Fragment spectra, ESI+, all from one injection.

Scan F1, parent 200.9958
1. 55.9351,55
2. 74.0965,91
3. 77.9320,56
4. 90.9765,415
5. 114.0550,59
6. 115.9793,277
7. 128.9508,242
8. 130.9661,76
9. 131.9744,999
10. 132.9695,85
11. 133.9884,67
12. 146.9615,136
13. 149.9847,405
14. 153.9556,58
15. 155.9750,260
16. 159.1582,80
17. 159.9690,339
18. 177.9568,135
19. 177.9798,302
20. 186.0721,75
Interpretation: Reads as inorganic or metal-containing ion. Confidence 0.80. Observed at 7.0 min.

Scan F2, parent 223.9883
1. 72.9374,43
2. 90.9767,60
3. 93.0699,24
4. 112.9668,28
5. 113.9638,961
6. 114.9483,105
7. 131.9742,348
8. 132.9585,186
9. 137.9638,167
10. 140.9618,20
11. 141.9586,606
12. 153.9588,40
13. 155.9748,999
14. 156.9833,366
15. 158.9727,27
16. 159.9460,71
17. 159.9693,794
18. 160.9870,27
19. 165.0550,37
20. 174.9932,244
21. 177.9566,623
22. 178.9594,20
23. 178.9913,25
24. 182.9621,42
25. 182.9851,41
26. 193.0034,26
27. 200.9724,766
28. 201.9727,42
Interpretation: Reads as inorganic or metal-containing ion. Confidence 0.80. Observed at 6.9 min.

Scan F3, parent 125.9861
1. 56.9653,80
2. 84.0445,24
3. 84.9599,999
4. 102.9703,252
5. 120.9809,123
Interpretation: Likely calcium adduct ion: CaC3H4NO2+. Confidence 0.65. Observed at 7.0 min.

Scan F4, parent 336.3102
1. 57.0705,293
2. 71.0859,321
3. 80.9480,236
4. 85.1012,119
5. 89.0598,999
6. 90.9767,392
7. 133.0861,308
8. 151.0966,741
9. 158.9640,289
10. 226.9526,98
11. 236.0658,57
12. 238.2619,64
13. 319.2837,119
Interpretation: Mass differences fit NH3 to 319.2837. [M+NH4]+ of C18H38O4; probably Triethylene Glycol Monododecyl Ether, CCCCCCCCCCCCOCCOCCOCCO or a near isomer. Confidence 0.75. Observed at 7.0 min.
Structure candidates for C18H38O4 [M+NH4]+, most likely first: Triethylene Glycol Monododecyl Ether, CCCCCCCCCCCCOCCOCCOCCO (75%); 2-[2-[2-(10-methylundecoxy)ethoxy]ethoxy]ethanol, CC(C)CCCCCCCCCOCCOCCOCCO (3%); not listed (22%)

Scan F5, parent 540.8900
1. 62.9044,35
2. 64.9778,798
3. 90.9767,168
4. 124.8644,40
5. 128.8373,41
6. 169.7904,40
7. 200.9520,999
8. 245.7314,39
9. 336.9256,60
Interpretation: Reads as inorganic or metal-containing ion. Confidence 0.80. Observed at 7.1 min.

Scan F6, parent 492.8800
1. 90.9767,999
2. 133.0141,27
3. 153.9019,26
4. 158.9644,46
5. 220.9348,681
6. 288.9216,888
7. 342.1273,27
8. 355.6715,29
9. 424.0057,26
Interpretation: Reads as inorganic or metal-containing ion. Confidence 0.80. Observed at 6.9 min.

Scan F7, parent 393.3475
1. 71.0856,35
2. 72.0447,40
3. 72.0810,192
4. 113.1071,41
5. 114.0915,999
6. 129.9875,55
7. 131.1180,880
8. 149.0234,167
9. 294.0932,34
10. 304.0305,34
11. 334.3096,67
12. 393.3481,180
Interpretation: Ion C24H45N2O2+, likely [M+H]+ of C24H44N2O2; structure open. Confidence 0.89. Observed at 6.9 min.

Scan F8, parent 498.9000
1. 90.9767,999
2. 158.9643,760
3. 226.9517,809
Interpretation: Likely salt cluster ion: C7H3O10F6Na6+. Confidence 0.96. Observed at 7.0 min.

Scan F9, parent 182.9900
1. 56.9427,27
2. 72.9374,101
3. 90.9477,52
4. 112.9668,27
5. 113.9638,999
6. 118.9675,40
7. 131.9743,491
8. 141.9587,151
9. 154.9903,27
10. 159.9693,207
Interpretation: Reads as inorganic or metal-containing ion. Confidence 0.80. Observed at 7.0 min.

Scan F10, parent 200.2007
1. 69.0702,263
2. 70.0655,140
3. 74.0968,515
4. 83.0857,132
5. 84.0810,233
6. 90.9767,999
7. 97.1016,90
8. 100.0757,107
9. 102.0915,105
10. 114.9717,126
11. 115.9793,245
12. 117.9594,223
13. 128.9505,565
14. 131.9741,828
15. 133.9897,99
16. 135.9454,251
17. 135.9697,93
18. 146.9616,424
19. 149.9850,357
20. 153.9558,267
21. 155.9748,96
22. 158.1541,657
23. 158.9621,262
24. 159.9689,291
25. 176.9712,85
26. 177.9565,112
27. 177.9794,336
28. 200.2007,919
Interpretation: Mass differences fit C3H6 to 158.1541. Ion C12H26NO+, likely [M+H]+ of C12H25NO; structure open. Much of the strong signal is not assigned to this ion. Observed at 7.0 min.

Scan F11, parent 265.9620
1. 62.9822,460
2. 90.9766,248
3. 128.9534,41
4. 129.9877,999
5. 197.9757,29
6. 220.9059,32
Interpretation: Reads as inorganic or metal-containing ion. Confidence 0.80. Observed at 7.1 min.

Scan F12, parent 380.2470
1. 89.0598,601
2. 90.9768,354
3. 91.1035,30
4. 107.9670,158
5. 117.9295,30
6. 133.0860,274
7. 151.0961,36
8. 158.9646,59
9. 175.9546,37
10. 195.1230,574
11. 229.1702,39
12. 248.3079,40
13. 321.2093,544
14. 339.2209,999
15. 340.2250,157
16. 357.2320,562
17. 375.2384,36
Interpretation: Small ions: 133.0860 C6H13O3+, 89.0598 C4H9O2+. Often a marker: 133.0860 (polyethylene glycol unit), 89.0598 (polyethylene glycol unit); isomers are possible. Candidate ion formulas, none certain: C18H38NO5S+ 0.18. Observed at 6.9 min.

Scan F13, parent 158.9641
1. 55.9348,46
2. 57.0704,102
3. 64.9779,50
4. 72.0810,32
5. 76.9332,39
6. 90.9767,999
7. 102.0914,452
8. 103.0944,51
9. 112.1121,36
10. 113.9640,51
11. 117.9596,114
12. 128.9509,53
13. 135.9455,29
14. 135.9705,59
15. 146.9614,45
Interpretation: Unassigned. Observed at 6.9 min.

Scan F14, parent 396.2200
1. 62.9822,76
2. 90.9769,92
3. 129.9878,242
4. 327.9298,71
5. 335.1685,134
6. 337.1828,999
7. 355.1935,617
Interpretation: Candidate ion formulas, none certain: C21H34NO4S+ 0.84. If right, neutral C21H33NO4S, [M+H]+. Observed at 6.9 min.

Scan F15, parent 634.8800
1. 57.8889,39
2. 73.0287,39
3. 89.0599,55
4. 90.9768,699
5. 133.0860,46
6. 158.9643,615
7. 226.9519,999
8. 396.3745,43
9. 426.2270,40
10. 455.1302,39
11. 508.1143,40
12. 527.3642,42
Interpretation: Reads as inorganic or metal-containing ion. Confidence 0.80. Observed at 6.9 min.

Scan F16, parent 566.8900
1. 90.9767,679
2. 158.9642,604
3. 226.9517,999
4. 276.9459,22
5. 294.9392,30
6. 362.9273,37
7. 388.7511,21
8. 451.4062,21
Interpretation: Reads as inorganic or metal-containing ion. Confidence 0.80. Observed at 7.1 min.

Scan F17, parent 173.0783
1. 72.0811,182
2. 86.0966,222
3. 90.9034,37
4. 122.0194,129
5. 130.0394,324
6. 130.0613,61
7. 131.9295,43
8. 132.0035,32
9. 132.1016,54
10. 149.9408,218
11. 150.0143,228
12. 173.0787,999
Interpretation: Not annotated. Observed at 7.1 min.

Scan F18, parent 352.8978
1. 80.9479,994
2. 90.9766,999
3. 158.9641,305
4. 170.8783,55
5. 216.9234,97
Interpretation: Reads as inorganic or metal-containing ion. Confidence 0.80. Observed at 6.9 min.

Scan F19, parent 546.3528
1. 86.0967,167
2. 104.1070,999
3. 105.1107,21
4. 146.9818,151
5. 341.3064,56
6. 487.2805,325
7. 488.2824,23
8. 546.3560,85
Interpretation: Mass differences fit C3H9N to 487.2805. Main product ions: 487.2805 C23H45NaO7P+, 146.9818 C2H5NaO4P+, 104.1070 C5H14NO+, 86.0967 C5H12N+. Ion C26H54NNaO7P+, likely [M+Na]+ of C26H54NO7P; structure open. Class: Glycerophospholipids. Confidence 0.98. Observed at 6.9 min.

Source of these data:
Source: Homo sapiens
Acquired on: Q Exactive
Preparation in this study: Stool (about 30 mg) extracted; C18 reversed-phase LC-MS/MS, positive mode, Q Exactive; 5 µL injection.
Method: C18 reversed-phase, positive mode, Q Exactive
Material: feces
Clinical group: inflammatory bowel disease
Dataset: SEED - Hyperbaric
